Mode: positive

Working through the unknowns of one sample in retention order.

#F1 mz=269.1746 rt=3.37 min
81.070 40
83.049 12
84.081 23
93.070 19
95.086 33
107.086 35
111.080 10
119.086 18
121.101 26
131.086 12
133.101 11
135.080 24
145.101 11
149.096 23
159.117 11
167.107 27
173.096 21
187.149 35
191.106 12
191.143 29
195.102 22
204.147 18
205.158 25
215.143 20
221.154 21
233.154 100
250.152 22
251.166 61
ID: Losses from the precursor: 2 H2O to 233.154, 3 H2O to 215.143, CH2O2 + H2O to 205.158. By mass alone: 149.096 C10H13O+, 133.101 C10H13+, 121.101 C9H13+, 119.086 C9H11+, 107.086 C8H11+, 95.086 C7H11+, 93.070 C7H9+, 84.081 C5H10N+, 83.049 C5H7O+, 81.070 C6H9+. Often a marker: 84.081 (lysine or pipecolate immonium); isomers are possible. No formula scored well. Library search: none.

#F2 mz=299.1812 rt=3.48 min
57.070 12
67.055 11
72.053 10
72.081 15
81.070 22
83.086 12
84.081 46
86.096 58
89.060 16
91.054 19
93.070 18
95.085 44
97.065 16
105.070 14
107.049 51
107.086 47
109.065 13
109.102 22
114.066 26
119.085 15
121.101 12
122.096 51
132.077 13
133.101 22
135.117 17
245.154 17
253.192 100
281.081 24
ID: By mass alone: 135.117 C10H15+, 133.101 C10H13+, 121.101 C9H13+, 119.085 C9H11+, 114.066 C4H8N3O+, 109.102 C8H13+, 107.086 C8H11+, 105.070 C8H9+, 97.065 C6H9O+, 95.085 C7H11+, 93.070 C7H9+, 91.054 C7H7+, 89.060 C4H9O2+, 86.096 C5H12N+, 84.081 C5H10N+, 83.086 C6H11+, 81.070 C6H9+, 72.081 C4H10N+, 67.055 C5H7+, 57.070 C4H9+. Often a marker: 91.054 (benzyl or tropylium), 89.060 (polyethylene glycol unit), 86.096 (leucine or isoleucine immonium); isomers are possible. No formula scored well. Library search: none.

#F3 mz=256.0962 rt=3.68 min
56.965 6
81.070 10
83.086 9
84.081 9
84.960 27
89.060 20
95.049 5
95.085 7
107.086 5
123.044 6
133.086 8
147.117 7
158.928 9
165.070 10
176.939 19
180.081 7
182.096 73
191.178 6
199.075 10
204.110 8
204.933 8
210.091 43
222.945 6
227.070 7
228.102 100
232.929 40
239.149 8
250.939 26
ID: Tentative composition C15H14NO3+.
Peaks: 81.070 = C6H9+; 95.049 = C6H7O+; 123.044 = C7H7O2+; 165.070 = C13H9+ (loss of C2H5NO3); 180.081 = C13H10N+ (loss of C2H4O3); 182.096 = C13H12N+ (loss of C2H2O3); 199.075 = C13H11O2+ (loss of C2H3NO); 210.091 = C14H12NO+ (loss of CH2O2); 227.070 = C14H11O3+ (loss of CH3N); 228.102 = C14H14NO2+ (loss of CO)

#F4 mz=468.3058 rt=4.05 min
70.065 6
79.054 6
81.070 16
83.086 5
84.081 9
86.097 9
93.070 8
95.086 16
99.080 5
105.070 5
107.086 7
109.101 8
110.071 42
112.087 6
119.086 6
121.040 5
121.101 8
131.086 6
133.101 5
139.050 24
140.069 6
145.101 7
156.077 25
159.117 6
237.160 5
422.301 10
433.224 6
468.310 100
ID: Losses from the precursor: CH2O2 to 422.301. By mass alone: 159.117 C12H15+, 145.101 C11H13+, 139.050 C6H7N2O2+, 133.101 C10H13+, 131.086 C10H11+, 121.101 C9H13+, 119.086 C9H11+, 112.087 C5H10N3+, 110.071 C5H8N3+, 109.101 C8H13+, 107.086 C8H11+, 105.070 C8H9+, 95.086 C7H11+, 93.070 C7H9+, 86.097 C5H12N+, 84.081 C5H10N+, 83.086 C6H11+, 81.070 C6H9+, 79.054 C6H7+, 70.065 C4H8N+. Often a marker: 110.071 (histidine immonium), 86.097 (leucine or isoleucine immonium), 84.081 (lysine or pipecolate immonium); isomers are possible. No formula scored well. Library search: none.

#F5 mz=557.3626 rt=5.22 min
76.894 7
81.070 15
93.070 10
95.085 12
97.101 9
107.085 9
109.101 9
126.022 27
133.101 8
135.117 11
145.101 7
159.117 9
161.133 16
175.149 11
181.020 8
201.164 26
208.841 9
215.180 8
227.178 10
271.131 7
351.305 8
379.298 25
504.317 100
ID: Ion C29H53N2O6S+, likely [M+NH4]+ of C29H49NO6S; structure open. Likely class: Steroids and steroid derivatives.
Peaks: 81.070 = C6H9+; 93.070 = C7H9+; 95.085 = C7H11+; 97.101 = C7H13+; 107.085 = C8H11+; 109.101 = C8H13+; 126.022 = C2H8NO3S+; 133.101 = C10H13+; 135.117 = C10H15+; 145.101 = C11H13+; 159.117 = C12H15+; 161.133 = C12H17+; 175.149 = C13H19+; 201.164 = C15H21+; 215.180 = C16H23+; 351.305 = C26H39+

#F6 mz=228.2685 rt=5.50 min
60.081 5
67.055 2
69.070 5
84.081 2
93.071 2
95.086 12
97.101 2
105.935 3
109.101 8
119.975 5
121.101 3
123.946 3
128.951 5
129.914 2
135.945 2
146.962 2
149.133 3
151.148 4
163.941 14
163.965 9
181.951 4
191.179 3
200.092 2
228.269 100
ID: Ion formula C15H34N+; adduct and structure open. A better scan would help confirm this.

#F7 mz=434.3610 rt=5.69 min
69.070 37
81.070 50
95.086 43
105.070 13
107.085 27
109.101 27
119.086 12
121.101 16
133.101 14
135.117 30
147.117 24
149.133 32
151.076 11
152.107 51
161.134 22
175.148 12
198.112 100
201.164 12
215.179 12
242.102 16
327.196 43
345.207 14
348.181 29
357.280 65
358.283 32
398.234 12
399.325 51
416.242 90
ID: Losses from the precursor: H2O + NH3 to 399.325. By mass alone: 152.107 C9H14NO+, 151.076 C9H11O2+, 149.133 C11H17+, 147.117 C11H15+, 135.117 C10H15+, 133.101 C10H13+, 121.101 C9H13+, 119.086 C9H11+, 109.101 C8H13+, 107.085 C8H11+, 105.070 C8H9+, 95.086 C7H11+, 81.070 C6H9+, 69.070 C5H9+. No formula scored well. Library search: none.

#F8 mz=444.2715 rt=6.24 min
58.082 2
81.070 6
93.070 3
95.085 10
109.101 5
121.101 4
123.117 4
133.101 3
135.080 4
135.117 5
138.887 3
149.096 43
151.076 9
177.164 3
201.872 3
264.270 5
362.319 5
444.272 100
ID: By mass alone: 151.076 C9H11O2+, 149.096 C10H13O+, 135.117 C10H15+, 135.080 C9H11O+, 123.117 C9H15+, 121.101 C9H13+, 109.101 C8H13+, 95.085 C7H11+, 93.070 C7H9+, 81.070 C6H9+. Ranked ion formulas (unconfirmed): C19H43NO8P+, score 0.23. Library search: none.

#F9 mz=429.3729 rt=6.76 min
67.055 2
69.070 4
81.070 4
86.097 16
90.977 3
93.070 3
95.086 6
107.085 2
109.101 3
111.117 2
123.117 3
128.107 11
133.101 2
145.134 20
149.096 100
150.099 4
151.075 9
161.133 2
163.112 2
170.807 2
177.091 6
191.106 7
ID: By mass alone: 149.096 C10H13O+, 145.134 C7H17N2O+, 128.107 C7H14NO+, 95.086 C7H11+, 86.097 C5H12N+. Often a marker: 86.097 (leucine or isoleucine immonium); isomers are possible. No formula scored well. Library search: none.

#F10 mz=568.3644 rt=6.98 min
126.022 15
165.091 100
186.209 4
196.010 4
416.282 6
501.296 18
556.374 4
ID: Ion C31H54NO6S+, likely [M+H]+ of C31H53NO6S; structure open. Likely class: Prenol lipids.
Candidates for C31H53NO6S [M+H]+, with the chance of each: Cc1c(C)c2c(c(C)c1O)CCC(C)(CCCC(C)CCCC(C)CCCC(C)C(=O)NCCS(=O)(=O)O)O2 (in silico) (0.19); not listed (0.81)
Peaks: 126.022 = C2H8NO3S+; 165.091 = C10H13O2+; 416.282 = C22H42NO4S+

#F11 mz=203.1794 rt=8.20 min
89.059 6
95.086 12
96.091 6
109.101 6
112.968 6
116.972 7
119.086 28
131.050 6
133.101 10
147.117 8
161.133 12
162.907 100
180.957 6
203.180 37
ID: Tentative composition C15H23+. Some main peaks are unassigned, so the spectrum may be mixed.
